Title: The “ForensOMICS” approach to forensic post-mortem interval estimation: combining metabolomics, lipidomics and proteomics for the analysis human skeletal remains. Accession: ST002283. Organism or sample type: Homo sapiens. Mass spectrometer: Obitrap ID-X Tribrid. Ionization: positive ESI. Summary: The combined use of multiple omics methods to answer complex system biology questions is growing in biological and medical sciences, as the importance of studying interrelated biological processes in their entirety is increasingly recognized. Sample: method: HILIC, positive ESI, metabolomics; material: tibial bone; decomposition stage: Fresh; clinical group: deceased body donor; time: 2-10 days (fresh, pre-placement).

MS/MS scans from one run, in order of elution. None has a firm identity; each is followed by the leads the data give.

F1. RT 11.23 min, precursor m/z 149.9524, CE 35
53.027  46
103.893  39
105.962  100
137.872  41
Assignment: Likely inorganic or metal-containing ion. Estimated probability 0.65.

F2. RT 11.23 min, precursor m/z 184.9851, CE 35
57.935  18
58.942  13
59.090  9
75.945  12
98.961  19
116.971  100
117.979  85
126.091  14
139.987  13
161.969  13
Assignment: Likely inorganic or metal-containing ion. Estimated probability 0.80.

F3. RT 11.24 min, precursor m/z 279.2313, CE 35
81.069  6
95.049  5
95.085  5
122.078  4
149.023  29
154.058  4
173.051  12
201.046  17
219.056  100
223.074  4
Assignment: Tentative composition C18H31O2+. This ion alone may not settle the call. Some main peaks are unassigned, so the spectrum may be mixed. The spectrum may be mixed.
